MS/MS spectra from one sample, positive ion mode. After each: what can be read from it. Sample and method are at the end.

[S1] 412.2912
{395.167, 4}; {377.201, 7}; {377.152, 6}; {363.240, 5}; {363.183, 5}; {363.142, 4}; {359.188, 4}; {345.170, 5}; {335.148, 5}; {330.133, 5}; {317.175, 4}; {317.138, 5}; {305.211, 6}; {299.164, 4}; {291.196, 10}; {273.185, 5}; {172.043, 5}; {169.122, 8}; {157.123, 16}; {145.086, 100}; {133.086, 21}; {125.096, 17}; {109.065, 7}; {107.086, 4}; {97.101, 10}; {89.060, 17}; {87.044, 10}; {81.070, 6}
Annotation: Ion C19H42NO8+, likely [M+NH4]+ of C19H38O8; structure open. A better scan would help confirm this. Estimated probability 0.89. Retention 7.8 min.
Peak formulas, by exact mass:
- 81.070 C6H9+
- 87.044 C4H7O2+
- 89.060 C4H9O2+
- 97.101 C7H13+
- 107.086 C8H11+
- 109.065 C7H9O+
- 125.096 C8H13O+
- 133.086 C6H13O3+
- 145.086 C7H13O3+
- 157.123 C9H17O2+
- 169.122 C10H17O2+
- 363.240 C18H35O7+ (loss of CH7NO)

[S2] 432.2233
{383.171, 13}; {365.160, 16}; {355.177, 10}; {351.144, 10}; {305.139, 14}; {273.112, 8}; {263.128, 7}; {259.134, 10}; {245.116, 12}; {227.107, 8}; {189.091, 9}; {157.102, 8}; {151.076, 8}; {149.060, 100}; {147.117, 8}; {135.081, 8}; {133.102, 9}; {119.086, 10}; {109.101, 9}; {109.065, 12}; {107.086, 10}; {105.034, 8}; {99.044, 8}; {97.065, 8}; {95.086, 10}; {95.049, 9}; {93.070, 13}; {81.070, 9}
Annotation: Tentative composition C20H34NO9+. Estimated probability 0.74. Retention 7.9 min.
Peak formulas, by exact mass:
- 81.070 C6H9+
- 93.070 C7H9+
- 95.049 C6H7O+
- 95.086 C7H11+
- 97.065 C6H9O+
- 99.044 C5H7O2+
- 105.034 C7H5O+
- 107.086 C8H11+
- 109.065 C7H9O+
- 109.101 C8H13+
- 119.086 C9H11+
- 133.102 C10H13+
- 135.081 C9H11O+
- 147.117 C11H15+
- 149.060 C9H9O2+
- 151.076 C9H11O2+
- 157.102 C12H13+
- 189.091 C12H13O2+
- 227.107 C15H15O2+
- 305.139 C17H21O5+
- 351.144 C18H23O7+ (loss of C2H11NO2)
- 365.160 C19H25O7+ (loss of CH9NO2)
- 383.171 C19H27O8+ (loss of CH7NO)

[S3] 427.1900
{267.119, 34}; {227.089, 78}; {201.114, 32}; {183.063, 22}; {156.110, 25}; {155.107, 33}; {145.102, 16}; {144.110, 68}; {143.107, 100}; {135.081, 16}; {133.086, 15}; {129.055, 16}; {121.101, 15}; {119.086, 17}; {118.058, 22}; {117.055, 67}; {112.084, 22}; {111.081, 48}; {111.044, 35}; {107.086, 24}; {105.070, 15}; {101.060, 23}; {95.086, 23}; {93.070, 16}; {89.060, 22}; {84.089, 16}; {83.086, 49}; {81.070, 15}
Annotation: Low-mass fragments fit 155.107 C9H15O2+, 145.102 C11H13+, 143.107 C8H15O2+, 135.081 C9H11O+, 133.086 C6H13O3+, 129.055 C6H9O3+, 121.101 C9H13+, 119.086 C9H11+, 117.055 C5H9O3+, 111.081 C7H11O+, 111.044 C6H7O2+, 107.086 C8H11+, 105.070 C8H9+, 101.060 C5H9O2+, 95.086 C7H11+, 93.070 C7H9+, 89.060 C4H9O2+, 83.086 C6H11+, 81.070 C6H9+. Retention 8.3 min.

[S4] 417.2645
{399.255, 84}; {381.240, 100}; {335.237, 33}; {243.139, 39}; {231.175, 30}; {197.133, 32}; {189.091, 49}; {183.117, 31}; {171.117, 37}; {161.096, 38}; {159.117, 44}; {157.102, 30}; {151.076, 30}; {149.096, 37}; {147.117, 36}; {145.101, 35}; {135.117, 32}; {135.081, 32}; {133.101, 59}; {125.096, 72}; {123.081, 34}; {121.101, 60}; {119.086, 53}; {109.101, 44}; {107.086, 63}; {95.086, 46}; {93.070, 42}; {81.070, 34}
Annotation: Ion formula C25H37O5+; adduct and structure open. Estimated probability 0.98. Retention 8.3 min.
Peak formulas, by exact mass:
- 81.070 C6H9+
- 93.070 C7H9+
- 95.086 C7H11+
- 107.086 C8H11+
- 109.101 C8H13+
- 119.086 C9H11+
- 121.101 C9H13+
- 123.081 C8H11O+
- 125.096 C8H13O+
- 133.101 C10H13+
- 135.081 C9H11O+
- 135.117 C10H15+
- 145.101 C11H13+
- 147.117 C11H15+
- 149.096 C10H13O+
- 151.076 C9H11O2+
- 157.102 C12H13+
- 159.117 C12H15+
- 161.096 C11H13O+
- 171.117 C13H15+
- 183.117 C14H15+
- 189.091 C12H13O2+
- 197.133 C15H17+
- 231.175 C16H23O+
- 243.139 C16H19O2+
- 335.237 C24H31O+ (loss of CH6O4)

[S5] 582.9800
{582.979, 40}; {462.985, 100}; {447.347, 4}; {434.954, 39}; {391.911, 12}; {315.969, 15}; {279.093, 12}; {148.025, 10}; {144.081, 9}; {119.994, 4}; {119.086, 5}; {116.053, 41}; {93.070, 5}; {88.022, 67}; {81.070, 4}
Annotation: Low-mass fragments fit 144.081 C10H10N+, 93.070 C7H9+. Retention 8.3 min.

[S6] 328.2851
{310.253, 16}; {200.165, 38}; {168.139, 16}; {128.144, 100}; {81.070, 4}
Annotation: Ion C19H38NO3+, likely [M+H]+ of C19H37NO3; structure open. Estimated probability 0.87. Retention 8.9 min.
Peak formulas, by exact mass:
- 81.070 C6H9+
- 128.144 C8H18N+
- 168.139 C10H18NO+
- 200.165 C11H22NO2+

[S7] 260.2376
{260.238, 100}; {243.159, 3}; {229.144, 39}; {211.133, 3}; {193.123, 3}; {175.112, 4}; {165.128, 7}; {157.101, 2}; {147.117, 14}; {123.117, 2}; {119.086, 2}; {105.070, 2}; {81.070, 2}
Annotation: Tentative composition C18H30N+. Another ion of the same compound would help confirm this. Retention 8.9 min.

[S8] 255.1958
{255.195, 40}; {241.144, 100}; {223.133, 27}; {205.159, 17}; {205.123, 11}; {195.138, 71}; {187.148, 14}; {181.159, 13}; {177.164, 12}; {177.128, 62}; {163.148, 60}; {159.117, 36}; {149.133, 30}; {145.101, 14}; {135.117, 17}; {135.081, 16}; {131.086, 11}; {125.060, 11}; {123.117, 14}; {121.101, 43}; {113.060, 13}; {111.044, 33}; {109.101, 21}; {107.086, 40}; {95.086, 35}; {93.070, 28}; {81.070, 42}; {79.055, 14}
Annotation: Ion C15H27O3+, likely [M+H]+ of C15H26O3; structure open. Estimated probability 0.83. Retention 8.9 min.
Peak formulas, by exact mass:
- 79.055 C6H7+
- 81.070 C6H9+
- 93.070 C7H9+
- 95.086 C7H11+
- 107.086 C8H11+
- 109.101 C8H13+
- 111.044 C6H7O2+
- 113.060 C6H9O2+
- 121.101 C9H13+
- 123.117 C9H15+
- 125.060 C7H9O2+
- 131.086 C10H11+
- 135.081 C9H11O+
- 135.117 C10H15+
- 149.133 C11H17+
- 159.117 C12H15+ (loss of C3H12O3)
- 163.148 C12H19+ (loss of C3H8O3)
- 177.128 C12H17O+ (loss of C3H10O2)
- 177.164 C13H21+ (loss of C2H6O3)
- 181.159 C12H21O+ (loss of C3H6O2)
- 187.148 C14H19+ (loss of CH8O3)
- 195.138 C12H19O2+ (loss of C3H8O)
- 205.159 C14H21O+ (loss of CH6O2)
- 255.195 precursor

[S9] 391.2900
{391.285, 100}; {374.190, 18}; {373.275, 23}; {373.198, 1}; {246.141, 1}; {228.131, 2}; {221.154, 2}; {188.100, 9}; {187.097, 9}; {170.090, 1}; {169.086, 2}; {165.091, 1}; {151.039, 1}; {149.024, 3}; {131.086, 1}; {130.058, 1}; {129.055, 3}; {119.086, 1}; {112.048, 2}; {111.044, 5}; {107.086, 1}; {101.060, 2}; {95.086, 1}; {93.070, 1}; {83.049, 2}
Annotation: Low-mass fragments fit 129.055 C6H9O3+, 111.044 C6H7O2+, 101.060 C5H9O2+, 95.086 C7H11+, 83.049 C5H7O+. Retention 9.1 min.

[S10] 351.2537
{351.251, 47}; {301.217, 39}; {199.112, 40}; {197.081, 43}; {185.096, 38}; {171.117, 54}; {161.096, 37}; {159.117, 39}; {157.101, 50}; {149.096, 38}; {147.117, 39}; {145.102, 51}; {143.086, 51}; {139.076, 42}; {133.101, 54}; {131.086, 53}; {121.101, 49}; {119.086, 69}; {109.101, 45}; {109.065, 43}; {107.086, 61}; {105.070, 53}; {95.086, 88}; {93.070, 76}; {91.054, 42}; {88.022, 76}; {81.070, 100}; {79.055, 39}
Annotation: Ion C21H35O4+, likely [M+H]+ of C21H34O4; structure open. Estimated probability 0.90. Retention 9.6 min.
Peak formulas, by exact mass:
- 79.055 C6H7+
- 81.070 C6H9+
- 91.054 C7H7+
- 93.070 C7H9+
- 95.086 C7H11+
- 105.070 C8H9+
- 107.086 C8H11+
- 109.065 C7H9O+
- 109.101 C8H13+
- 119.086 C9H11+
- 121.101 C9H13+
- 131.086 C10H11+
- 133.101 C10H13+
- 139.076 C8H11O2+
- 143.086 C11H11+
- 145.102 C11H13+
- 147.117 C11H15+
- 149.096 C10H13O+
- 157.101 C12H13+
- 159.117 C12H15+
- 161.096 C11H13O+
- 171.117 C13H15+
- 185.096 C13H13O+
- 197.081 C10H13O4+
- 301.217 C20H29O2+ (loss of CH6O2)
- 351.251 precursor

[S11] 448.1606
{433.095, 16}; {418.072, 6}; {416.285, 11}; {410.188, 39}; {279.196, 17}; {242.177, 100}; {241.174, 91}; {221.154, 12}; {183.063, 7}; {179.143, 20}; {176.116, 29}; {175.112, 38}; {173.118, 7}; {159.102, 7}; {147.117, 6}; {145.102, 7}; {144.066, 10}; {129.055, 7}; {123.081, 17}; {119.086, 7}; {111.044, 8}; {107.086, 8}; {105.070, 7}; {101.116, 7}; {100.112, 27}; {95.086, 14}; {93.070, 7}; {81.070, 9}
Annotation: Low-mass fragments fit 173.118 C9H17O3+, 159.102 C8H15O3+, 147.117 C11H15+, 145.102 C11H13+, 144.066 C6H10NO3+, 129.055 C6H9O3+, 123.081 C8H11O+, 119.086 C9H11+, 111.044 C6H7O2+, 107.086 C8H11+, 105.070 C8H9+, 100.112 C6H14N+, 95.086 C7H11+, 93.070 C7H9+, 81.070 C6H9+. Retention 10.0 min.

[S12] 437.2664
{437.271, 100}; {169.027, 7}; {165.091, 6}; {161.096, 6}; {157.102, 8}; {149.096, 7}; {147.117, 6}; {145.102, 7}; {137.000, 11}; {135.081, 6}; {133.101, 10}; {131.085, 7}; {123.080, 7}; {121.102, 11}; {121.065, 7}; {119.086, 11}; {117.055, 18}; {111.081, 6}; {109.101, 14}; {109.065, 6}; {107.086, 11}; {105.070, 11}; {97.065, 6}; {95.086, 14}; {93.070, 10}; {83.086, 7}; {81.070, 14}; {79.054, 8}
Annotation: Formula candidates: C21H42O7P+ (score 0.54, explains 100%); C26H38NaO4+ (score 0.10, explains 100%). If right, neutral C21H41O7P, [M+H]+. Under C21H42O7P+: fragments: 169.027 C4H10O5P+, 165.091 C10H13O2+, 161.096 C11H13O+, 157.102 C12H13+, 149.096 C10H13O+, 147.117 C11H15+, 145.102 C11H13+, 137.000 C3H6O4P+, 135.081 C9H11O+, 133.101 C10H13+, 131.085 C10H11+, 123.080 C8H11O+, 121.102 C9H13+, 121.065 C8H9O+, 119.086 C9H11+, 117.055 C5H9O3+, 111.081 C7H11O+, 109.101 C8H13+, 109.065 C7H9O+, 107.086 C8H11+, 105.070 C8H9+, 97.065 C6H9O+, 95.086 C7H11+, 93.070 C7H9+, 83.086 C6H11+, 81.070 C6H9+, 79.054 C6H7+. Retention 10.2 min.

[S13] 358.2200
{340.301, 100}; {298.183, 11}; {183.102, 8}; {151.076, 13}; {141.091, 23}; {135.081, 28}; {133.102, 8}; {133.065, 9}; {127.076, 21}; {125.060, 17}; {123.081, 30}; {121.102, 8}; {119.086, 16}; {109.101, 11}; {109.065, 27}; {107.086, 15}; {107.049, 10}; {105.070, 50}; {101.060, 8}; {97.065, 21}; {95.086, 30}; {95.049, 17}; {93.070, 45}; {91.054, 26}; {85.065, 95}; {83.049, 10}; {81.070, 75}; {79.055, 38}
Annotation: Low-mass fragments fit 151.076 C9H11O2+, 141.091 C8H13O2+, 135.081 C9H11O+, 133.102 C10H13+, 127.076 C7H11O2+, 125.060 C7H9O2+, 123.081 C8H11O+, 121.102 C9H13+, 119.086 C9H11+, 109.101 C8H13+, 109.065 C7H9O+, 107.086 C8H11+, 107.049 C7H7O+, 105.070 C8H9+, 101.060 C5H9O2+, 97.065 C6H9O+, 95.086 C7H11+, 95.049 C6H7O+, 93.070 C7H9+, 91.054 C7H7+, 85.065 C5H9O+, 83.049 C5H7O+, 81.070 C6H9+, 79.055 C6H7+. Retention 10.2 min.

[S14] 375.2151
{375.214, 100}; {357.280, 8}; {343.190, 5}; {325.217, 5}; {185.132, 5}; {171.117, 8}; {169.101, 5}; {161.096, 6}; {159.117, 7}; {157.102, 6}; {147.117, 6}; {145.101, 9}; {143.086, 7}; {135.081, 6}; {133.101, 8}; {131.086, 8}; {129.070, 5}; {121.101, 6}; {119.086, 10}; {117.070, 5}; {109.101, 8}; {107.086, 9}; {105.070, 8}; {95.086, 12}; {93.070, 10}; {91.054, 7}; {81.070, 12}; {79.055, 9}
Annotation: Tentative composition C20H32NaO5+. A better scan would help confirm this. Estimated probability 0.78. Retention 10.3 min.
Peak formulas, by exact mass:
- 79.055 C6H7+
- 81.070 C6H9+
- 91.054 C7H7+
- 93.070 C7H9+
- 95.086 C7H11+
- 105.070 C8H9+
- 107.086 C8H11+
- 109.101 C8H13+
- 117.070 C9H9+
- 119.086 C9H11+
- 121.101 C9H13+
- 129.070 C10H9+
- 131.086 C10H11+
- 133.101 C10H13+
- 135.081 C9H11O+
- 143.086 C11H11+
- 145.101 C11H13+
- 147.117 C11H15+
- 157.102 C12H13+
- 159.117 C12H15+
- 161.096 C11H13O+
- 169.101 C13H13+
- 171.117 C13H15+
- 185.132 C14H17+
- 343.190 C19H28NaO4+ (loss of CH4O)
- 375.214 precursor

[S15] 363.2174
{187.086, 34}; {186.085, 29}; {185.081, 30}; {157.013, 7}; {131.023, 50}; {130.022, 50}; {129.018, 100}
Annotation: Tentative composition C21H31O5+. A better scan would help confirm this. Much of the strong signal is not assigned to this ion. Retention 10.5 min.

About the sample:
Source given for the study: environmental samples
Instrument: Q Exactive
Setting: coral reef, Moorea
Material: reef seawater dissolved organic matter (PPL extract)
Extract: solid-phase extraction (PPL)
Dataset: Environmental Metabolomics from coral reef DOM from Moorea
